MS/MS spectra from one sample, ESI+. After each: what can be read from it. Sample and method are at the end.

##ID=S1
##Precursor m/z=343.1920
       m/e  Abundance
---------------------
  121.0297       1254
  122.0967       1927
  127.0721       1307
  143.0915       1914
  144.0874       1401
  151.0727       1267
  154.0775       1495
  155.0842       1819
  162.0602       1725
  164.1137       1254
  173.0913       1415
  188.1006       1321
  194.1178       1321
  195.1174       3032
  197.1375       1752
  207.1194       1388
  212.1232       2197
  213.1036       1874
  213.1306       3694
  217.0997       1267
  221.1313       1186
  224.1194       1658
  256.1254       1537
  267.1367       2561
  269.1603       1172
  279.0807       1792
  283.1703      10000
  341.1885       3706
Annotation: Mass differences fit C2H4O2 to 283.1703. By mass alone: 122.0967 C8H12N+. No formula scored well. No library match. Retention 205 s.

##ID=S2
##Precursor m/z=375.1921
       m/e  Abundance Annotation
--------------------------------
  123.0777       1462 C3H11N2O3+
  132.0609       1758
  158.0588       1359
  161.0154       1506
  168.0959       1581
  177.0739       1418
  193.1404       1359
  205.1661       1448
  213.0742       2349
  213.1299       1492
  214.0867       1477 C13H12NO2+
  220.0897       1625
  229.1077       1979 C11H17O5+
  232.1189       2407 C10H18NO5+
  239.1429       1610 C17H19O+
  247.0612       1373 C13H11O5+
  253.1682       1654
  273.1382       1418 C19H17N2+
  278.2024       1625
  293.0965       1521
  299.1341       3220
  313.1683       1552 C19H23NO3+•
  315.1352      10000 C17H19N2O4+ (C3H8O lost)
  317.1461       1625
  343.1989       1699
  344.1757       8994 C19H24N2O4+•
  345.1866       1566
  373.2201       3042
Annotation: [M+H]+ of C20H26N2O5; a weak lead is CCC1NC2CC3(C(=O)N(OC)c4cc(OC)ccc43)C3OCC2C1C3O or something close to it. This scan alone may not settle the call. (p = 0.56). Retention 200 s.
Ranked candidates for C20H26N2O5 [M+H]+: CCC1NC2CC3(C(=O)N(OC)c4cc(OC)ccc43)C3OCC2C1C3O 44% | other 56%

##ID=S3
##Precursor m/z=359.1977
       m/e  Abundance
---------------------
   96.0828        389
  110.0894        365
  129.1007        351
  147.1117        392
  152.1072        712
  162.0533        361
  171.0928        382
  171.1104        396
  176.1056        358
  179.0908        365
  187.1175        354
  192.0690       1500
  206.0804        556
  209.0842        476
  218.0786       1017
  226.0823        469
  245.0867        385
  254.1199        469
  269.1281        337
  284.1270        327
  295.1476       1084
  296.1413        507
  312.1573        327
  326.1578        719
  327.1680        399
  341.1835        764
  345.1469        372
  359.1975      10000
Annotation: Ion formula probably C20H27N2O4+. This scan alone may not settle the call. Retention 199 s.

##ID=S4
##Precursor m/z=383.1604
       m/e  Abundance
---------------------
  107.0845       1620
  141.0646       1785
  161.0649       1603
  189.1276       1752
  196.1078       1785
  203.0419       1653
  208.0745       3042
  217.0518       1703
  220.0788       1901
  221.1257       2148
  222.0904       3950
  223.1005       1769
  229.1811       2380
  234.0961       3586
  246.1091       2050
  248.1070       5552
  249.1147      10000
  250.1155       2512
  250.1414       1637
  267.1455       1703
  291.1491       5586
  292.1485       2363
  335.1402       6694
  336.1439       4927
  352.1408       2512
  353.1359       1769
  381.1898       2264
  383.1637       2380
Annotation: No formula scored well. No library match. Retention 191 s.

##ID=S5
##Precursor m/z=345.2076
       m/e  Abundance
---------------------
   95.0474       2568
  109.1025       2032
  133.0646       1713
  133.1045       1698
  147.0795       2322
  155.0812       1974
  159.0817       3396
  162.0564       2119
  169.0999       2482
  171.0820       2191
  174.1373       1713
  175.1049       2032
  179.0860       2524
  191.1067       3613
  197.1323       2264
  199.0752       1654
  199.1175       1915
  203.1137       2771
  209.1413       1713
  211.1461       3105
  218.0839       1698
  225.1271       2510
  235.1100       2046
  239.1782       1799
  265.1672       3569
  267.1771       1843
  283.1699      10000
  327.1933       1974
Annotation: Ion formula probably C21H29O4+. Some main peaks are unassigned, so the spectrum may be mixed. Retention 208 s.

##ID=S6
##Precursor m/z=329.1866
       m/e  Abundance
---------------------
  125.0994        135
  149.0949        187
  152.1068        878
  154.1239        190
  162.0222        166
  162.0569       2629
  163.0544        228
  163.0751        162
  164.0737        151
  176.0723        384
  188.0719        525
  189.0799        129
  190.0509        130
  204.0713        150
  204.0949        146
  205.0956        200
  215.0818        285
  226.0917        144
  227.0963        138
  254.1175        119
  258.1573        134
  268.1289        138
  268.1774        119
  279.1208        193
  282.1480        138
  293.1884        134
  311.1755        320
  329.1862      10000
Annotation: Ion formula C19H25N2O3+; adduct and structure open. This scan alone may not settle the call. Retention 197 s.

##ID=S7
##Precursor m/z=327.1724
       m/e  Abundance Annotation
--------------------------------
  105.0706       1515    C8H9+
  109.0984       1356
  114.8549       1388
  123.0711       1165
  125.0806       1228
  126.0872       1292
  129.0697       1276   C10H9+
  131.0868       1691  C10H11+
  134.0813       1260 C5H12NO3+
  142.0761       1770
  149.0917       1467 C5H13N2O3+
  153.0952       1356
  158.0602       1323 C10H8NO+
  163.0105       1436
  166.0531       1515 C11H6N2+•
  168.0753       1323
  172.0765       1244 C11H10NO+
  188.0591       1499 C10H8N2O2+•
  203.1062       1388 C13H15O2+
  213.0894       1212
  223.0851       1436 C14H11N2O+
  225.1021       1276 C14H13N2O+
  243.1776       1436
  265.1360       6074
  266.1269       1132
  268.1625       1978
  296.1515      10000 C18H20N2O2+•
  297.1598       3701 C18H21N2O2+ (CH2O lost)
Annotation: Likely Gelsenicine, CCC1=NC2CC3(C(=O)N(OC)c4ccccc43)C3CC1C2CO3 (C19H22N2O3, [M+H]+). This scan alone may not settle the call. (p = 0.76). Retention 184 s.
Ranked candidates for C19H22N2O3 [M+H]+: Gelsenicine, CCC1=NC2CC3(C(=O)N(OC)c4ccccc43)C3CC1C2CO3 76% | other 24%

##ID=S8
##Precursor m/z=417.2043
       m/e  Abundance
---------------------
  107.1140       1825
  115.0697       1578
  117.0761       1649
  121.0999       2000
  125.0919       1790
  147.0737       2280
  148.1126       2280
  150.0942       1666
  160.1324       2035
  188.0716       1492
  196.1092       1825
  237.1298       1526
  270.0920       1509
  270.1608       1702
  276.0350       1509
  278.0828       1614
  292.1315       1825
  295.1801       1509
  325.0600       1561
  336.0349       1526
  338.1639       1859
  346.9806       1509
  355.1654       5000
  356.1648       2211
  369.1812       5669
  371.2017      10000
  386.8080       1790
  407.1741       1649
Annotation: Mass differences fit CH2O2 to 371.2017. By mass alone: 148.1126 C10H14N+. No formula scored well. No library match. Retention 209 s.

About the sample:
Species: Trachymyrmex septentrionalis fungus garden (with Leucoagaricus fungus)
MS platform: maXis
Material: fungus garden
Health: healthy
Method: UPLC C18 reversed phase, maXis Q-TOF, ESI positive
Latitude and longitude as deposited: 34.68 N, 78.60 W
Extract: dichloromethane-methanol 2:1
Setting: North Carolina (colony collection site)
Title: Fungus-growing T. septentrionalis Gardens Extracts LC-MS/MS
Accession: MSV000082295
